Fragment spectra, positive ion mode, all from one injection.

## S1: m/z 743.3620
154.817 (2), 351.142 (21, C16H24NaO7+), 557.743 (2), 683.340 (100, C36H52NaO11+ loss of C2H4O2), 743.361 (60, C38H56NaO13+ precursor)
Annotation: [M+Na]+ of C38H56O13; a weak lead is Cucurbitacin B 2-O-beta-D-glucoside, CC(=O)OC(C)(C)C=CC(=O)C(C)(O)C1C(O)CC2(C)C3CC=C4C(CC(OC5OC(CO)C(O)C(O)C5O)C(=O)C4(C)C)C3(C)C(=O)CC12C or something close to it. Likely class: Steroids and steroid derivatives. Estimated probability 0.53. Observed at 3.5 min.
Ranked candidates for C38H56O13 [M+Na]+: Cucurbitacin B 2-O-beta-D-glucoside, CC(=O)OC(C)(C)C=CC(=O)C(C)(O)C1C(O)CC2(C)C3CC=C4C(CC(OC5OC(CO)C(O)C(O)C5O)C(=O)C4(C)C)C3(C)C(=O)CC12C: 43%; CC(=O)OC(C)(C)CCC(=O)C(C)(O)C1C(OC2OC(CO)C(O)C(O)C2O)CC2(C)C3CC=C4C(C=C(O)C(=O)C4(C)C)C3(C)C(=O)CC12C: 8%; CC(=O)OC(C)(C)C=CC(=O)C(C)(O)C1C(O)CC2(C)C3CC=C4C(CC5OC6OC(CO)C(O)C(O)C6OC5(O)C4(C)C)C3(C)C(=O)CC12C: 6%; something else: 43%

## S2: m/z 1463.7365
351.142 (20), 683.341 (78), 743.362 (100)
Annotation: Tentative composition C76H112NaO26+. Much of the strong signal is not assigned to this ion. Observed at 3.7 min.

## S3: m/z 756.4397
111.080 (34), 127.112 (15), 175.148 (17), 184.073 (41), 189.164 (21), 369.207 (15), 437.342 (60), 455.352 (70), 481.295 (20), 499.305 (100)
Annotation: Fragments with one fitting formula: 127.112 C8H15O+, 111.080 C7H11O+. Observed at 3.2 min.

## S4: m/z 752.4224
107.086 (19, C8H11+), 109.101 (39, C8H13+), 127.039 (25, C6H7O3+), 159.116 (20, C12H15+), 327.231 (89, C22H31O2+), 351.232 (24, C24H31O2+), 369.242 (100, C24H33O3+), 439.321 (25, C29H43O3+), 451.321 (39, C30H43O3+), 469.331 (70, C30H45O4+)
Annotation: C39H62NO13+; most likely C39H58O13 as [M+NH4]+. No structure assigned. A better scan would help confirm this. Estimated probability 0.84. Observed at 4.0 min.

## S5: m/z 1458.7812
95.049 (14, C6H7O+), 97.065 (12, C6H9O+), 111.080 (8, C7H11O+), 161.096 (13, C11H13O+), 175.112 (7, C12H15O+), 189.127 (12, C13H17O+), 445.274 (6, C30H37O3+), 463.284 (37, C30H39O4+), 481.295 (100, C30H41O5+), 499.306 (52, C30H43O6+)
Annotation: [2M+NH4]+ of C38H56O13; a weak lead is Cucurbitacin B 2-O-beta-D-glucoside, CC(=O)OC(C)(C)C=CC(=O)C(C)(O)C1C(O)CC2(C)C3CC=C4C(CC(OC5OC(CO)C(O)C(O)C5O)C(=O)C4(C)C)C3(C)C(=O)CC12C or something close to it. Likely class: Steroids and steroid derivatives. This ion alone may not settle the call. Estimated probability 0.69. Observed at 3.7 min.

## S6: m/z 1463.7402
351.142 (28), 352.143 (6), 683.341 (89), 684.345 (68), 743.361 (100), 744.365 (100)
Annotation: Tentative composition C76H112NaO26+. Much of the strong signal is not assigned to this ion. Observed at 3.7 min.

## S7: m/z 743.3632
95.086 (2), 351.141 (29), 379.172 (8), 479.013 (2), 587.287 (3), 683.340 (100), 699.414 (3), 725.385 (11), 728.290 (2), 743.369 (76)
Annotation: Precursor loses C2H4O2 to 683.340. Candidate ion formulas, none certain: C38H56NaO13+ (score 0.21, explains 68%). Observed at 3.8 min.

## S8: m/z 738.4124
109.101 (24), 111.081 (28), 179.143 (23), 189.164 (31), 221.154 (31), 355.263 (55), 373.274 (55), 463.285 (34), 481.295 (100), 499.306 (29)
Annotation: Fragments with one fitting formula: 111.081 C7H11O+, 109.101 C8H13+. Candidate ion formulas, none certain: C44H56N3O7+ (score 0.08, explains 100%). Observed at 3.8 min.

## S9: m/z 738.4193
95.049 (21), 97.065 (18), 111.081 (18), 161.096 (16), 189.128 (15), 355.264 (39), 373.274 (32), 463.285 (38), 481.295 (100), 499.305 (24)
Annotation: Fragments with one fitting formula: 111.081 C7H11O+, 97.065 C6H9O+, 95.049 C6H7O+. Candidate ion formulas, none certain: C40H61NNaO10+ (score 0.09, explains 100%). Observed at 3.8 min.

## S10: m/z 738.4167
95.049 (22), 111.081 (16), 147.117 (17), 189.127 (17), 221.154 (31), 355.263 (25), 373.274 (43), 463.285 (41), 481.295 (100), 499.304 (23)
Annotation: Fragments with one fitting formula: 147.117 C11H15+, 111.081 C7H11O+, 95.049 C6H7O+. Observed at 3.9 min.

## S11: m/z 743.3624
351.142 (24, C16H24NaO7+), 683.341 (100, C36H52NaO11+ loss of C2H4O2), 743.363 (49, C38H56NaO13+ precursor)
Annotation: C38H56NaO13+; most likely C38H56O13 as [M+Na]+. No structure assigned. Likely class: Steroids and steroid derivatives. Estimated probability 0.87. Observed at 3.4 min.
Ranked candidates for C38H56O13 [M+Na]+: Cucurbitacin B 2-O-beta-D-glucoside, CC(=O)OC(C)(C)C=CC(=O)C(C)(O)C1C(O)CC2(C)C3CC=C4C(CC(OC5OC(CO)C(O)C(O)C5O)C(=O)C4(C)C)C3(C)C(=O)CC12C: 30%; CC(=O)OC(C)(C)CCC(=O)C(C)(O)C1C(OC2OC(CO)C(O)C(O)C2O)CC2(C)C3CC=C4C(C=C(O)C(=O)C4(C)C)C3(C)C(=O)CC12C: 7%; something else: 63%

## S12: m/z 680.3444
111.080 (65, C7H11O+), 123.080 (22, C8H11O+), 139.075 (26, C8H11O2+), 165.091 (23, C10H13O2+), 174.058 (20, C7H12NO2S+), 369.206 (27, C23H29O4+), 387.217 (26, C23H31O5+), 481.295 (45, C30H41O5+ loss of C5H13NO5S), 499.305 (100, C30H43O6+ loss of C5H11NO4S), 602.314 (18, C33H48NO7S+ loss of C2H6O3)
Annotation: Tentative composition C35H54NO10S+. This ion alone may not settle the call. Estimated probability 0.65. Observed at 3.4 min.

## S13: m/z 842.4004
111.080 (99, C7H11O+), 139.075 (34, C8H11O2+), 165.091 (23, C10H13O2+), 189.128 (28, C13H17O+), 369.206 (28, C23H29O4+), 387.217 (22, C23H31O5+), 463.285 (23, C30H39O4+), 481.295 (70, C30H41O5+), 499.305 (100, C30H43O6+), 661.359 (81)
Annotation: Tentative composition C41H64NO15S+. Estimated probability 0.69. Observed at 3.1 min.

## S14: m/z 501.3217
95.049 (26, C6H7O+), 97.065 (47, C6H9O+), 111.081 (100, C7H11O+), 123.081 (37, C8H11O+), 139.075 (28, C8H11O2+), 159.117 (29, C12H15+), 161.096 (25, C11H13O+), 171.117 (34, C13H15+), 483.307 (61), 501.321 (34, C30H45O6+ precursor)
Annotation: [M+H-H2O]+ of C30H46O7; a weak lead is Cucurbitacin F, CC(C)(O)C=CC(=O)C(C)(O)C1C(O)CC2(C)C3CC=C4C(CC(O)C(O)C4(C)C)C3(C)C(=O)CC12C or something close to it. Likely class: Steroids and steroid derivatives. Estimated probability 0.51. Observed at 2.8 min.
Ranked candidates: Cucurbitacin F, CC(C)(O)C=CC(=O)C(C)(O)C1C(O)CC2(C)C3CC=C4C(CC(O)C(O)C4(C)C)C3(C)C(=O)CC12C as [M+H-H2O]+: 25%; CC(C)C=CC(=O)C(C)(O)C1C(O)CC2(C)C3CC=C4C(CC(O)C(=O)C4(C)C)C3(C)C(=O)CC12C as [M+H]+: 7%; CC(C)(O)C=CC(=O)C(C)(O)C1C(O)CC2(C)C3CC=C4C(CCC(O)C4(C)C)C3(CO)C(=O)CC12C as [M+H-H2O]+: 6%; 11-Deoxocucurbitacin I, CC(C)(O)C=CC(=O)C(C)(O)C1C(O)CC2(C)C3CC=C4C(C=C(O)C(=O)C4(C)C)C3(C)CCC12C as [M+H]+: 5%; CC(C)(O)C=CC(=O)C(C)(O)C1C(O)CC2(C)C3CC=C4C(C=CC(O)C4(C)C)C3(C)C(=O)CC12C as [M+H]+ (in silico): 3%; something else: 54%

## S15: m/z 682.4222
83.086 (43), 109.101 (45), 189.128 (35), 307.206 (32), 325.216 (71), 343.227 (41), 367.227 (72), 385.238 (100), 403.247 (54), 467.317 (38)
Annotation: Fragments with one fitting formula: 109.101 C8H13+, 83.086 C6H11+. Candidate ion formulas, none certain: C42H56N3O5+ (score 0.09, explains 100%). Observed at 3.4 min.

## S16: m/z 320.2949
91.054 (37, C7H7+), 136.112 (1), 212.237 (3, C14H30N+ loss of C7H8O), 228.232 (21, C14H30NO+ loss of C7H8), 320.295 (100, C21H38NO+ precursor)
Annotation: C21H38NO+; most likely C21H38NO as [M]+. No structure assigned. Likely class: Benzene and substituted derivatives. Estimated probability 0.92. Observed at 4.0 min.
Ranked candidates for C21H38NO [M]+: benzyl-(12-hydroxydodecyl)-dimethylazanium, C[N+](C)(CCCCCCCCCCCCO)Cc1ccccc1: 30%; benzyl-(2-hydroxydodecyl)-dimethylazanium, CCCCCCCCCCC(O)C[N+](C)(C)Cc1ccccc1: 12%; benzyl-(11-hydroxydodecyl)-dimethylazanium, CC(O)CCCCCCCCCC[N+](C)(C)Cc1ccccc1: 10%; something else: 48%

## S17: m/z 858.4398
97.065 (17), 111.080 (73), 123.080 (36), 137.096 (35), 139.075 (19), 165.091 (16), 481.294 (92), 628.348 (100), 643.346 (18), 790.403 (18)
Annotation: Fragments with one fitting formula: 137.096 C9H13O+, 123.080 C8H11O+, 111.080 C7H11O+, 97.065 C6H9O+. Observed at 3.1 min.

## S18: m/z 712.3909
83.049 (24, C5H7O+), 109.065 (37, C7H9O+), 111.044 (20, C6H7O2+), 135.081 (27, C9H11O+), 151.075 (100, C9H11O2+), 189.128 (34, C13H17O+), 461.271 (20), 467.280 (60), 479.279 (75), 497.291 (82)
Annotation: Tentative composition C36H58NO13+. A better scan would help confirm this. Estimated probability 0.73. Observed at 3.0 min.

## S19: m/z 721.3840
95.049 (100, C6H7O+), 97.065 (68, C6H9O+), 111.080 (56, C7H11O+), 123.080 (39, C8H11O+), 135.081 (69, C9H11O+), 149.096 (39, C10H13O+), 161.096 (58, C11H13O+), 463.286 (64, C30H39O4+), 481.295 (88, C30H41O5+), 626.339 (37)
Annotation: Likely Cucurbitacin B 2-O-beta-D-glucoside, CC(=O)OC(C)(C)C=CC(=O)C(C)(O)C1C(O)CC2(C)C3CC=C4C(CC(OC5OC(CO)C(O)C(O)C5O)C(=O)C4(C)C)C3(C)C(=O)CC12C or a close isomer (C38H56O13, [M+H]+). Likely class: Steroids and steroid derivatives. Estimated probability 0.80. Observed at 3.5 min.
Ranked candidates for C38H56O13 [M+H]+: Cucurbitacin B 2-O-beta-D-glucoside, CC(=O)OC(C)(C)C=CC(=O)C(C)(O)C1C(O)CC2(C)C3CC=C4C(CC(OC5OC(CO)C(O)C(O)C5O)C(=O)C4(C)C)C3(C)C(=O)CC12C: 35%; something else: 65%

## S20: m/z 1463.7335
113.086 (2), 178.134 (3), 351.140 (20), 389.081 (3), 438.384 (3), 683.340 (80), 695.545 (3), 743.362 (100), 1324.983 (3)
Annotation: Tentative composition C76H112NaO26+. Much of the strong signal is not assigned to this ion. Observed at 3.7 min.

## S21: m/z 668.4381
173.133 (78, C13H17+), 175.148 (57, C13H19+), 179.144 (46, C12H19O+), 189.164 (91, C14H21+), 363.269 (84, C26H35O+), 371.259 (88, C24H35O3+), 381.279 (79), 399.290 (54, C26H39O3+), 453.336 (100), 471.346 (95, C30H47O4+ loss of C6H15NO6)
Annotation: C36H62NO10+; most likely C36H58O10 as [M+NH4]+. No structure assigned. Estimated probability 0.85. Observed at 3.6 min.

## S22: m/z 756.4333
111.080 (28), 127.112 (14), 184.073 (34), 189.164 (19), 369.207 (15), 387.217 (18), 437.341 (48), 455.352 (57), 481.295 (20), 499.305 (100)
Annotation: Fragments with one fitting formula: 127.112 C8H15O+, 111.080 C7H11O+. Candidate ion formulas, none certain: C42H62NO11+ (score 0.43, explains 100%). Observed at 3.2 min.

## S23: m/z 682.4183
83.086 (40, C6H11+), 109.101 (32, C8H13+), 189.127 (40, C13H17O+), 307.205 (29, C22H27O+), 325.216 (62, C22H29O2+), 343.227 (44, C22H31O3+), 367.227 (59, C24H31O3+), 385.237 (100, C24H33O4+), 403.248 (38, C24H35O5+), 467.315 (35)
Annotation: C36H60NO11+; most likely C36H56O11 as [M+NH4]+. No structure assigned. Likely class: Steroids and steroid derivatives. A better scan would help confirm this. Estimated probability 0.92. Observed at 3.4 min.

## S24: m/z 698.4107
141.091 (22, C8H13O2+), 147.117 (64, C11H15+), 189.127 (55, C13H17O+), 397.237 (23), 405.279 (23), 423.289 (22), 447.290 (24), 465.300 (74), 483.310 (100), 501.321 (37, C30H45O6+ loss of C6H15NO6)
Annotation: Ion formula C36H60NO12+; adduct and structure open. Estimated probability 0.99. Observed at 3.3 min.

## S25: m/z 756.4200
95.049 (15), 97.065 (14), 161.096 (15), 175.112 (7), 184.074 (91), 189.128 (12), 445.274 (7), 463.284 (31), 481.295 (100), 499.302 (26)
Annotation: Fragments with one fitting formula: 97.065 C6H9O+, 95.049 C6H7O+. Observed at 3.7 min.

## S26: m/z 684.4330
95.086 (18, C7H11+), 113.096 (16, C7H13O+), 141.091 (19, C8H13O2+), 173.132 (29, C13H17+), 175.148 (16, C13H19+), 309.221 (16, C22H29O+), 433.310 (22), 451.321 (42), 469.331 (100), 487.341 (16, C30H47O5+ loss of C6H15NO6)
Annotation: C36H62NO11+; most likely C36H58O11 as [M+NH4]+. No structure assigned. Estimated probability 0.96. Observed at 2.9 min.

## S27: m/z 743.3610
351.142 (21, C16H24NaO7+), 683.340 (100, C36H52NaO11+ loss of C2H4O2), 743.362 (58, C38H56NaO13+ precursor)
Annotation: [M+Na]+ of C38H56O13; a weak lead is Cucurbitacin B 2-O-beta-D-glucoside, CC(=O)OC(C)(C)C=CC(=O)C(C)(O)C1C(O)CC2(C)C3CC=C4C(CC(OC5OC(CO)C(O)C(O)C5O)C(=O)C4(C)C)C3(C)C(=O)CC12C or something close to it. Likely class: Steroids and steroid derivatives. Estimated probability 0.56. Observed at 3.6 min.
Ranked candidates for C38H56O13 [M+Na]+: Cucurbitacin B 2-O-beta-D-glucoside, CC(=O)OC(C)(C)C=CC(=O)C(C)(O)C1C(O)CC2(C)C3CC=C4C(CC(OC5OC(CO)C(O)C(O)C5O)C(=O)C4(C)C)C3(C)C(=O)CC12C: 27%; CC(=O)OC(C)(C)C=CC(=O)C(C)(O)C1C(O)CC2(C)C3CC=C4C(CC5OC6OC(CO)C(O)C(O)C6OC5(O)C4(C)C)C3(C)C(=O)CC12C: 5%; something else: 68%

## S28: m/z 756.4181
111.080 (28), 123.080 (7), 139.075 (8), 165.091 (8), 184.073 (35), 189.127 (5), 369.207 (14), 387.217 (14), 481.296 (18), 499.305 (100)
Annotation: Candidate ion formulas, none certain: C38H62NO14+ (score 0.53, explains 93%). Under C38H62NO14+: fragments: 499.305 C30H43O6+, 387.217 C23H31O5+, 369.207 C23H29O4+, 189.127 C13H17O+, 165.091 C10H13O2+, 139.075 C8H11O2+, 123.080 C8H11O+, 111.080 C7H11O+. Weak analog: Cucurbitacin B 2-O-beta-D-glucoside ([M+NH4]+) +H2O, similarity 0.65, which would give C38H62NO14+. Observed at 3.2 min.

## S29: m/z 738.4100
95.049 (21, C6H7O+), 111.080 (30, C7H11O+), 189.127 (19, C13H17O+), 189.164 (26, C14H21+), 221.154 (31, C14H21O2+), 355.264 (43, C24H35O2+), 373.274 (39, C24H37O3+), 463.284 (42), 481.295 (100, C30H41O5+), 499.305 (29, C30H43O6+)
Annotation: [M+NH4]+ of C38H56O13; a weak lead is Cucurbitacin B 2-O-beta-D-glucoside, CC(=O)OC(C)(C)C=CC(=O)C(C)(O)C1C(O)CC2(C)C3CC=C4C(CC(OC5OC(CO)C(O)C(O)C5O)C(=O)C4(C)C)C3(C)C(=O)CC12C or something close to it. Likely class: Steroids and steroid derivatives. A better scan would help confirm this. Estimated probability 0.67. Observed at 3.8 min.
Ranked candidates for C38H56O13 [M+NH4]+: Cucurbitacin B 2-O-beta-D-glucoside, CC(=O)OC(C)(C)C=CC(=O)C(C)(O)C1C(O)CC2(C)C3CC=C4C(CC(OC5OC(CO)C(O)C(O)C5O)C(=O)C4(C)C)C3(C)C(=O)CC12C: 26%; CC(=O)OC(C)(C)C=CC(=O)C(C)(O)C1C(OC2OC(CO)C(O)C(O)C2O)CC2(C)C3CC=C4C(CC(O)C(=O)C4(C)C)C3(C)C(=O)CC12C: 3%; something else: 71%

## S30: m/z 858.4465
111.081 (22, C7H11O+), 174.113 (21, C8H16NO3+), 190.144 (8, C9H20NO3+), 216.124 (9), 234.134 (100, C10H20NO5+), 294.154 (41, C12H24NO7+), 325.217 (10, C22H29O2+), 481.294 (25, C30H41O5+), 499.308 (22), 643.348 (9)
Annotation: Tentative composition C42H68NO17+. A better scan would help confirm this. Estimated probability 0.89. Observed at 2.9 min.

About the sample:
Organism or sample type: Cucumis melo
MS platform: Q Exactive
Run details: material: root, start section; time: 5 days; treatment: Pseudomonas 1606 plus Bacillus FZB42
Data set: bacterized roots
Accession: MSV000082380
